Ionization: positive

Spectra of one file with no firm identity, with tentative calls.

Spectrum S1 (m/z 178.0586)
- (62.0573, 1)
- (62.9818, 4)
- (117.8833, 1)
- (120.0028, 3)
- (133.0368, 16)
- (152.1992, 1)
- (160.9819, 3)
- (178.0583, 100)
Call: Likely histidine, NC(Cc1c[nH]cn1)C(=O)O (C6H9N3O2, [M+Na]+).
Chance of each structure for C6H9N3O2 [M+Na]+: 83% histidine, NC(Cc1c[nH]cn1)C(=O)O; 5% NC(Cc1cn2n1C2)C(=O)O; 3% 2-amino-3-(4H-pyrazol-3-yl)propanoic acid, NC(CC1=NN=CC1)C(=O)O; 9% other
Peak formulas, by exact mass: 133.0368 C5H6N2NaO+; 178.0583 precursor

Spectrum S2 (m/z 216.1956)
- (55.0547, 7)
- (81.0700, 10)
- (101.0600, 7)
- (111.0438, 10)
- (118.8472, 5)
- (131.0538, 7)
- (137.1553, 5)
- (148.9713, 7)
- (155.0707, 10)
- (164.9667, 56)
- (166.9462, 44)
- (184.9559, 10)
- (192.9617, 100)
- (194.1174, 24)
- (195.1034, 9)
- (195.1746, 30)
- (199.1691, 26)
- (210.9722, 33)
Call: Tentative composition C12H26NO2+. Much of the strong signal is not assigned to this ion.

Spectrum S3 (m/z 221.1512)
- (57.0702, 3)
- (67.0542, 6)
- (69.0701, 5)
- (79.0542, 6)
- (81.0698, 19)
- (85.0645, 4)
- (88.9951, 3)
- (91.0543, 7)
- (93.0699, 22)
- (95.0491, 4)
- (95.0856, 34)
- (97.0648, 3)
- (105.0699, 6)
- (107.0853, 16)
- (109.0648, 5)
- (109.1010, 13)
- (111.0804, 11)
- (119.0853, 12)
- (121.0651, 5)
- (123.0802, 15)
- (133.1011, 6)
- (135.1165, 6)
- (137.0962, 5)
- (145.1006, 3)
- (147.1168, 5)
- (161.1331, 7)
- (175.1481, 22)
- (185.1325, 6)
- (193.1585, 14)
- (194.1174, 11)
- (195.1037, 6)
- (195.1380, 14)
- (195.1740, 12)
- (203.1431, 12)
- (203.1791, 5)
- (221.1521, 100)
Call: Low-mass fragments fit 147.1168 C11H15+, 145.1006 C11H13+, 111.0804 C7H11O+, 109.1010 C8H13+, 97.0648 C6H9O+, 95.0856 C7H11+, 81.0698 C6H9+, 69.0701 C5H9+, 67.0542 C5H7+, 57.0702 C4H9+.

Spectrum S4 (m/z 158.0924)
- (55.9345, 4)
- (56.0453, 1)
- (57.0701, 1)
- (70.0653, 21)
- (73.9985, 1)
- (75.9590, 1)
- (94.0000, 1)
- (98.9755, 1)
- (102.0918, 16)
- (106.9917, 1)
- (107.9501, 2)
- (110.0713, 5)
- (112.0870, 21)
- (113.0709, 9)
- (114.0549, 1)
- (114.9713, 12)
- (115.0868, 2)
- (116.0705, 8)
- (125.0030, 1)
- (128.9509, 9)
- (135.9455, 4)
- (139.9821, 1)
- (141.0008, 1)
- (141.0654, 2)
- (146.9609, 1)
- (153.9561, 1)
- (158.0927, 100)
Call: Likely formula C6H11N3O2 ([M+H]+, ion C6H12N3O2+).
Peak formulas, by exact mass: 57.0701 C4H9+; 70.0653 C4H8N+; 102.0918 C5H12NO+; 110.0713 C5H8N3+; 112.0870 C5H10N3+; 113.0709 C5H9N2O+; 114.0549 C5H8NO2+; 115.0868 C5H11N2O+; 116.0705 C5H10NO2+; 141.0654 C6H9N2O2+; 158.0927 precursor

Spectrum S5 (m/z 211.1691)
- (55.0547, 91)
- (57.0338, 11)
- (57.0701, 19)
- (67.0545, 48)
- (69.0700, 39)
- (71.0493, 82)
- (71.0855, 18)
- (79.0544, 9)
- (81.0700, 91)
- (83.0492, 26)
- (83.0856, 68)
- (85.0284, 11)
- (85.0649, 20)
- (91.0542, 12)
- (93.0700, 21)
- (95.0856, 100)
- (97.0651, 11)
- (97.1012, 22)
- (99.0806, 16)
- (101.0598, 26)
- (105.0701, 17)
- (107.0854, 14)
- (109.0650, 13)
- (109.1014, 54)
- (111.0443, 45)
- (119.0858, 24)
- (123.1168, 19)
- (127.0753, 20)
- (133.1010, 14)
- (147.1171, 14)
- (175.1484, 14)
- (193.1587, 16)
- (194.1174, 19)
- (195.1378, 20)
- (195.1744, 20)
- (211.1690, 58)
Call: Likely the lipid FA 13:1;O (C13H24O3, [M+H-H2O]+).
Peak formulas, by exact mass: 55.0547 C4H7+; 57.0338 C3H5O+; 57.0701 C4H9+; 67.0545 C5H7+; 69.0700 C5H9+; 71.0493 C4H7O+; 71.0855 C5H11+; 79.0544 C6H7+; 81.0700 C6H9+; 83.0492 C5H7O+; 83.0856 C6H11+; 85.0284 C4H5O2+; 85.0649 C5H9O+; 91.0542 C7H7+; 93.0700 C7H9+; 95.0856 C7H11+; 97.0651 C6H9O+; 97.1012 C7H13+; 99.0806 C6H11O+; 101.0598 C5H9O2+; 105.0701 C8H9+; 107.0854 C8H11+; 109.0650 C7H9O+; 109.1014 C8H13+; 111.0443 C6H7O2+; 123.1168 C9H15+; 127.0753 C7H11O2+; 133.1010 C10H13+; 147.1171 C11H15+; 175.1484 C13H19+; 193.1587 C13H21O+; 195.1378 C12H19O2+; 211.1690 precursor

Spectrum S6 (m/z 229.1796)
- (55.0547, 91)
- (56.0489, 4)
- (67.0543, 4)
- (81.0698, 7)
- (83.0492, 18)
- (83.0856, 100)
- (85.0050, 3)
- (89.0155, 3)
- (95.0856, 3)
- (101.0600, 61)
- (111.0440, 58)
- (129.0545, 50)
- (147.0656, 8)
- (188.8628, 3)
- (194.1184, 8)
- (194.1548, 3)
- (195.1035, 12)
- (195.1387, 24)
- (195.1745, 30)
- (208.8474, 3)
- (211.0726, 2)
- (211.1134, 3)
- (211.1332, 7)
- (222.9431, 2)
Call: Likely formula C13H24O3 ([M+H]+, ion C13H25O3+).
Chance of each structure for C13H24O3 [M+H]+: 35% menthyl lactate, CC1CCC(C(C)C)C(OC(=O)C(C)O)C1; 17% 8-hydroxyoctyl 2-methylbut-2-enoate, CC=C(C)C(=O)OCCCCCCCCO; 4% 1-hydroxyoctyl 3-methylbut-2-enoate, CCCCCCCC(O)OC(=O)C=C(C)C; 44% other
Peak formulas, by exact mass: 55.0547 C4H7+; 81.0698 C6H9+; 83.0492 C5H7O+; 83.0856 C6H11+; 101.0600 C5H9O2+; 111.0440 C6H7O2+; 129.0545 C6H9O3+; 195.1387 C12H19O2+

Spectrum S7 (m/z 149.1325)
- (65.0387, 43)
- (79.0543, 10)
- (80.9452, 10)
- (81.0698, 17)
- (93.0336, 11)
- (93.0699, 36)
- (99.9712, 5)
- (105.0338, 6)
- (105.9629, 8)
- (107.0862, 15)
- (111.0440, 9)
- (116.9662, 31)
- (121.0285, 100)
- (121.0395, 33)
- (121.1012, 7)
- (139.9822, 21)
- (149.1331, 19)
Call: Tentative composition C11H17+.

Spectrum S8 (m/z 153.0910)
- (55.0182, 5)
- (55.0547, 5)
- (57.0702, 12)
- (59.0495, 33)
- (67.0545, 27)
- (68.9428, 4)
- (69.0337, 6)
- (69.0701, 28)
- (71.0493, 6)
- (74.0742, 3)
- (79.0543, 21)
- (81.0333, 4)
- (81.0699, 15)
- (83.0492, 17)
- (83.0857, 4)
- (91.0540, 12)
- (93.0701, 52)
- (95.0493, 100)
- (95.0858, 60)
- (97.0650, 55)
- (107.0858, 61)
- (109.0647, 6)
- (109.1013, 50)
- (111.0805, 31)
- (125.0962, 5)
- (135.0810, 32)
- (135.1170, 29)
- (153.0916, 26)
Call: Tentative composition C9H13O2+. This spectrum alone may not be enough to confirm it.
Peak formulas, by exact mass: 55.0182 C3H3O+; 55.0547 C4H7+; 57.0702 C4H9+; 59.0495 C3H7O+; 67.0545 C5H7+; 69.0337 C4H5O+; 69.0701 C5H9+; 71.0493 C4H7O+; 79.0543 C6H7+; 81.0699 C6H9+; 83.0492 C5H7O+; 83.0857 C6H11+; 91.0540 C7H7+; 93.0701 C7H9+; 95.0493 C6H7O+; 95.0858 C7H11+; 97.0650 C6H9O+; 107.0858 C8H11+; 109.0647 C7H9O+; 109.1013 C8H13+; 111.0805 C7H11O+; 125.0962 C8H13O+; 135.0810 C9H11O+; 153.0916 precursor

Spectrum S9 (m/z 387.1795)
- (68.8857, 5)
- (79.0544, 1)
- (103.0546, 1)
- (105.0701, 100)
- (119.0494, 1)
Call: Likely formula C22H26O6 ([M+H]+, ion C22H27O6+).
Chance of each structure for C22H26O6 [M+H]+: 46% Cc1ccc(C2OC3COC(c4ccc(C)cc4)OC3C(C(O)CO)O2)cc1; 7% Cc1ccccc1C1OC2COC(c3ccccc3C)OC2C(C(O)CO)O1; 4% Cc1ccc(C2OCC(C3OC(c4ccc(C)cc4)OC3C(O)CO)O2)cc1; 3% Cc1ccc(C2OCC(C(O)C(O)C3COC(c4ccc(C)cc4)O3)O2)cc1; 40% other
Peak formulas, by exact mass: 105.0701 C8H9+

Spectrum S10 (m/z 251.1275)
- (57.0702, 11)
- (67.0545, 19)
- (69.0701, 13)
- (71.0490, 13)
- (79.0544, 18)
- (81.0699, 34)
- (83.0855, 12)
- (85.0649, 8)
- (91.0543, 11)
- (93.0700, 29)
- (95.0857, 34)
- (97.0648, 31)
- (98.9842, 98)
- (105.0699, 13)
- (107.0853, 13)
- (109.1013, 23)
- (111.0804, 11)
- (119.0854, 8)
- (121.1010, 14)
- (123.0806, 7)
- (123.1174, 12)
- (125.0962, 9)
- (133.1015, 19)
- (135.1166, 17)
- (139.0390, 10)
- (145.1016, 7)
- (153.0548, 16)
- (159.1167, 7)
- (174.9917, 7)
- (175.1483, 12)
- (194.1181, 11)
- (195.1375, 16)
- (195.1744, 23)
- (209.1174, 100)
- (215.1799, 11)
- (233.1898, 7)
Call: Likely formula C14H18O4 ([M+H]+, ion C14H19O4+).
Peak formulas, by exact mass: 57.0702 C4H9+; 67.0545 C5H7+; 69.0701 C5H9+; 71.0490 C4H7O+; 79.0544 C6H7+; 81.0699 C6H9+; 83.0855 C6H11+; 85.0649 C5H9O+; 91.0543 C7H7+; 93.0700 C7H9+; 95.0857 C7H11+; 97.0648 C6H9O+; 105.0699 C8H9+; 107.0853 C8H11+; 109.1013 C8H13+; 111.0804 C7H11O+; 119.0854 C9H11+; 121.1010 C9H13+; 123.0806 C8H11O+; 123.1174 C9H15+; 125.0962 C8H13O+; 133.1015 C10H13+; 135.1166 C10H15+; 139.0390 C7H7O3+; 145.1016 C11H13+; 153.0548 C8H9O3+; 159.1167 C12H15+; 195.1375 C12H19O2+; 209.1174 C12H17O3+

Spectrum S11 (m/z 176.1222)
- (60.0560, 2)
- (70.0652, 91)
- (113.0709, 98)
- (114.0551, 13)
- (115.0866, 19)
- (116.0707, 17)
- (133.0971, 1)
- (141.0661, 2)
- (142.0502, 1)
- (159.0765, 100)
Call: Low-mass fragments fit 70.0652 C4H8N+. Commonly read as 70.0652 (proline immonium), though other structures fit.

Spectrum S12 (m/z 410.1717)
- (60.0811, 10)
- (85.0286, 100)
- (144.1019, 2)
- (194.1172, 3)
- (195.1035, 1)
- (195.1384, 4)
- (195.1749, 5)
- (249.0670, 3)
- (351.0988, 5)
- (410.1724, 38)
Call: Low-mass fragments fit 85.0286 C4H5O2+, 60.0811 C3H10N+. Commonly read as 85.0286 (the acylcarnitine marker), though other structures fit. Ranked ion formulas (unconfirmed): C20H29NO6P+ (100% of fragment height).

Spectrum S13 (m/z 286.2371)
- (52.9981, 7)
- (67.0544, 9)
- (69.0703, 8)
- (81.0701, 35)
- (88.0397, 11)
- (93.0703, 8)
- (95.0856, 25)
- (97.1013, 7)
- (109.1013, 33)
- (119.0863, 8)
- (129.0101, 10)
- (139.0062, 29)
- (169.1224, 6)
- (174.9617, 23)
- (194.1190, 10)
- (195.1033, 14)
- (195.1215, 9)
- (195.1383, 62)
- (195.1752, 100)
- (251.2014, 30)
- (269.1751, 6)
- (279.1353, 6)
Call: Likely formula C16H28O3 ([M+NH4]+, ion C16H32NO3+).
Peak formulas, by exact mass: 67.0544 C5H7+; 69.0703 C5H9+; 81.0701 C6H9+; 93.0703 C7H9+; 95.0856 C7H11+; 97.1013 C7H13+; 109.1013 C8H13+; 119.0863 C9H11+; 169.1224 C10H17O2+; 195.1752 C13H23O+; 251.2014 C16H27O2+

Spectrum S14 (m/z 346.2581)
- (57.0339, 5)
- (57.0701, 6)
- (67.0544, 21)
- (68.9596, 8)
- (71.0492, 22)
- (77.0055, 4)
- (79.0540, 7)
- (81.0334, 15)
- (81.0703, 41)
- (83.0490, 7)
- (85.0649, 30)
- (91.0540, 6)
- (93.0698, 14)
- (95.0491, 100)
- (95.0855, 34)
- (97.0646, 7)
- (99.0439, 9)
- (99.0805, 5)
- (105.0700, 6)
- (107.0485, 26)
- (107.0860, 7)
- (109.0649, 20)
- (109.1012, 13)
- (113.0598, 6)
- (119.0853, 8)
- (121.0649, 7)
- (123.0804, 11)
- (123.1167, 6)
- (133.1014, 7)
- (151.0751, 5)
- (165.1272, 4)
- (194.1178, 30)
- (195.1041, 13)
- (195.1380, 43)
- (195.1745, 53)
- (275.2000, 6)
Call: Ranked ion formulas (unconfirmed): C18H36NO5+ (81% of fragment height). If C18H36NO5+: fragments: 275.2000 C18H27O2+, 195.1745 C13H23O+, 165.1272 C11H17O+, 151.0751 C9H11O2+, 133.1014 C10H13+, 123.1167 C9H15+, 123.0804 C8H11O+, 121.0649 C8H9O+, 119.0853 C9H11+, 113.0598 C6H9O2+, 109.1012 C8H13+, 109.0649 C7H9O+, 107.0860 C8H11+, 107.0485 C7H7O+, 105.0700 C8H9+, 99.0805 C6H11O+, 99.0439 C5H7O2+, 97.0646 C6H9O+, 95.0855 C7H11+, 95.0491 C6H7O+, 93.0698 C7H9+, 91.0540 C7H7+, 85.0649 C5H9O+, 83.0490 C5H7O+, 81.0703 C6H9+, 81.0334 C5H5O+, 79.0540 C6H7+, 71.0492 C4H7O+, 67.0544 C5H7+, 57.0701 C4H9+, 57.0339 C3H5O+.

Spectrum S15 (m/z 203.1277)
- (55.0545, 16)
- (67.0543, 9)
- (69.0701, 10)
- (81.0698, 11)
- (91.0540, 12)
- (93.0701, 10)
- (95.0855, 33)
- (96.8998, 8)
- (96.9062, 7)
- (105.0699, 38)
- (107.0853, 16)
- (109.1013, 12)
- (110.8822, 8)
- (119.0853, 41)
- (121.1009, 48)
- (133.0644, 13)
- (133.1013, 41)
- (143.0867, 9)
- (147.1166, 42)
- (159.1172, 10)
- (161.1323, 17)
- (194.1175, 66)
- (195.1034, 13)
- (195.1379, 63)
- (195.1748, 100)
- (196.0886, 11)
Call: Tentative composition C10H19O4+. This spectrum alone may not be enough to confirm it.

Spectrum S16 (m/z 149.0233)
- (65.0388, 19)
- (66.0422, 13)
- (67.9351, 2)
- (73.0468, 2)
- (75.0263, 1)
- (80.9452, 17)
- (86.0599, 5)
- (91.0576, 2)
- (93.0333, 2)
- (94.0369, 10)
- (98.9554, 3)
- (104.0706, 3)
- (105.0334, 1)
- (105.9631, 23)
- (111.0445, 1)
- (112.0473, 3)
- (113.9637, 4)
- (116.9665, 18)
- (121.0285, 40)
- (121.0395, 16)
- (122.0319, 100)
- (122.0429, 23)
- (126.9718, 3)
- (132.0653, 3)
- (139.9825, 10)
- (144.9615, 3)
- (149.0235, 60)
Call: Tentative composition C8H5O3+. This spectrum alone may not be enough to confirm it. Much of the strong signal is not assigned to this ion.
